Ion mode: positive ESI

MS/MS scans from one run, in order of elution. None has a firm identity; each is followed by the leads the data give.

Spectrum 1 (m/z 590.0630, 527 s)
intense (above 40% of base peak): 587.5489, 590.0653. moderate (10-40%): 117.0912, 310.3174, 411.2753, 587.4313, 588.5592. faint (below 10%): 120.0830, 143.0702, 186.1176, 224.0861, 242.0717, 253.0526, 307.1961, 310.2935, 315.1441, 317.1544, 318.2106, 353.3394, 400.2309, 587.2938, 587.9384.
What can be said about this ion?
By mass alone: 143.0702 C7H11O3+, 117.0912 C6H13O2+.

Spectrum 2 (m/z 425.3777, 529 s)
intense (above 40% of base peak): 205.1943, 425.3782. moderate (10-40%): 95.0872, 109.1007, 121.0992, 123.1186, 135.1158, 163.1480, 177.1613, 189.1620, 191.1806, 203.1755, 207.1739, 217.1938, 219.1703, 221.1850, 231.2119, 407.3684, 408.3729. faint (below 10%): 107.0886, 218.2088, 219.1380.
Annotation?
The ion is C30H49O+.

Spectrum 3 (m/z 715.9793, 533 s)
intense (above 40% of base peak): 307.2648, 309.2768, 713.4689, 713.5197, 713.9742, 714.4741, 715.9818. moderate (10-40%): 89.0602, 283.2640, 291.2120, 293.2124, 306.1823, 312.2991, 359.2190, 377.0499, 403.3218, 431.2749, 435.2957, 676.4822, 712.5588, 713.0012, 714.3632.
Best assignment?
By mass alone: 89.0602 C4H9O2+. Often a marker: 89.0602 (polyethylene glycol unit); isomers are possible.

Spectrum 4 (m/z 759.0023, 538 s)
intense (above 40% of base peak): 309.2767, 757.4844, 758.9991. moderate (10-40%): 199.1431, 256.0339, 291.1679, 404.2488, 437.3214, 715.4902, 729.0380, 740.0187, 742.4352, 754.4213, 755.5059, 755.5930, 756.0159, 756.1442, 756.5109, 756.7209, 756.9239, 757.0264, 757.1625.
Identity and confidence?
Unassigned.

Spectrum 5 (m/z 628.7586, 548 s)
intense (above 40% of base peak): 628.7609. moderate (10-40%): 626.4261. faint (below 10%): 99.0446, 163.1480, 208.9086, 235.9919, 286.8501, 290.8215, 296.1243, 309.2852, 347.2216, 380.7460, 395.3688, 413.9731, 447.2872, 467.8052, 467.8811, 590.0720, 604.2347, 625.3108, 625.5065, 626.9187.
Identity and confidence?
By mass alone: 163.1480 C12H19+, 99.0446 C5H7O2+.

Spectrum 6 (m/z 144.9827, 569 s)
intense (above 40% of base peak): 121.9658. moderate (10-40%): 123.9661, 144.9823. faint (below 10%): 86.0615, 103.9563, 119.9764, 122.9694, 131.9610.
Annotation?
Likely inorganic or metal-containing ion. Estimated probability 0.80.

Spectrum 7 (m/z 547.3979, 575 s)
intense (above 40% of base peak): 305.1390 [C17H21O5+], 323.1512. moderate (10-40%): 113.1324 [C8H17+], 193.0122 [C9H5O5+], 209.0737, 306.1433, 324.1590, 513.5538, 545.3353, 545.3964. faint (below 10%): 193.0376, 194.0192, 195.0245, 211.0337, 268.9854, 277.0869, 301.0710, 307.1484, 395.1690, 530.2154, 535.4189, 545.1704.
What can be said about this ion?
Likely formula C33H54O6 ([M+H]+, ion C33H55O6+). Estimated probability 0.81.
Structure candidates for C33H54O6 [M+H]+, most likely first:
- Tris(2-ethylhexyl)trimellitate, CCCCC(CC)COC(=O)c1ccc(C(=O)OCC(CC)CCCC)c(C(=O)OCC(CC)CCCC)c1: 30%
- trioctyl benzene-1,2,4-tricarboxylate, CCCCCCCCOC(=O)c1ccc(C(=O)OCCCCCCCC)c(C(=O)OCCCCCCCC)c1: 19%
- tris(2-methylheptyl) benzene-1,2,4-tricarboxylate, CCCCCC(C)COC(=O)c1ccc(C(=O)OCC(C)CCCCC)c(C(=O)OCC(C)CCCCC)c1: 7%
- something else: 44%

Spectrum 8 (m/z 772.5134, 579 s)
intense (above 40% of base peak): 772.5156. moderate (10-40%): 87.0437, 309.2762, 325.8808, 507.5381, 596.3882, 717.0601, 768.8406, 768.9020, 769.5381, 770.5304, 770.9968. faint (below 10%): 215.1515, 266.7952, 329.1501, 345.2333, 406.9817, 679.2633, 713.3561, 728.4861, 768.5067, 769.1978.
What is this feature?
By mass alone: 87.0437 C4H7O2+.

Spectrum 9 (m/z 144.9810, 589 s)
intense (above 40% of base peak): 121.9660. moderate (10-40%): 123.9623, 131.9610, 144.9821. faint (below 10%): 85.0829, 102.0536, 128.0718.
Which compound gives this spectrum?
Likely inorganic or metal-containing ion. Estimated probability 0.80.

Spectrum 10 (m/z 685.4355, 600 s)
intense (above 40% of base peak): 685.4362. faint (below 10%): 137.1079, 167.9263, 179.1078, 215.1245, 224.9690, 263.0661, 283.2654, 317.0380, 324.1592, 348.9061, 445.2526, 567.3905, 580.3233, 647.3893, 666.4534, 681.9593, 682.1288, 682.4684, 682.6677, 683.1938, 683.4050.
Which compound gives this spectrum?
The ion is C42H63NaO4P+. This ion alone may not settle the call.

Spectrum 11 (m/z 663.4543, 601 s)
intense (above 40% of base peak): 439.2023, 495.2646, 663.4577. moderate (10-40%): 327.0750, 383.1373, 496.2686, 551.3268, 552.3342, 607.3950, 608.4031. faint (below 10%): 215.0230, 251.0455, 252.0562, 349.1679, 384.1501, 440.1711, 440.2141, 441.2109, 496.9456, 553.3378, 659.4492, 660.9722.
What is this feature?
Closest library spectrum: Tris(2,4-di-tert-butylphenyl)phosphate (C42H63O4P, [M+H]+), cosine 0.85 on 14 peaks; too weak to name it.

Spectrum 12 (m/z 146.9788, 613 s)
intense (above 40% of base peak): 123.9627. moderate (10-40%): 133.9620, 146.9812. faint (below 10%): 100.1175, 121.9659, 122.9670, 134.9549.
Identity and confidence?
Likely inorganic or metal-containing ion. Estimated probability 0.80.

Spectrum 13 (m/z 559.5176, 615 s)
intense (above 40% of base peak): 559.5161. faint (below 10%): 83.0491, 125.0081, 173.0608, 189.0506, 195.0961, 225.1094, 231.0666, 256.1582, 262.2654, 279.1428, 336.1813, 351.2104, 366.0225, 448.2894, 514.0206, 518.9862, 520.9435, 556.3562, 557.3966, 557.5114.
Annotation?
Ion formula probably C34H68N2NaO2+. This ion alone may not settle the call.

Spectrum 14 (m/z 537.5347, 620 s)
intense (above 40% of base peak): 282.2789 [C18H36NO+], 537.5330 [C34H69N2O2+ precursor]. moderate (10-40%): 281.2942 [C18H37N2+], 283.2825, 299.3127, 535.3251. faint (below 10%): 89.0595, 135.0041, 154.0254, 158.9678, 247.7722, 261.1307, 273.0875, 287.8251, 295.1178, 300.3120, 309.1291, 405.2393, 426.7927, 476.3102, 494.8267, 534.8480.
Annotation?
Likely formula C34H68N2O2 ([M+H]+, ion C34H69N2O2+). This scan alone may not settle the call. Estimated probability 0.84.
Structure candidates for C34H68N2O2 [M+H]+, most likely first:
- N-[2-(hexadecanoylamino)ethyl]hexadecanamide, CCCCCCCCCCCCCCCC(=O)NCCNC(=O)CCCCCCCCCCCCCCC: 31%
- 2-hexyl-N-[2-(2-hexyldecanoylamino)ethyl]decanamide, CCCCCCCCC(CCCCCC)C(=O)NCCNC(=O)C(CCCCCC)CCCCCCCC: 4%
- something else: 65%

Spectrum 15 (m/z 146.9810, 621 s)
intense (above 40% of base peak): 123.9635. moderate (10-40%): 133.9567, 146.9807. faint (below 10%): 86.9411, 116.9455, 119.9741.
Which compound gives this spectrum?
Likely inorganic or metal-containing ion. Estimated probability 0.65.
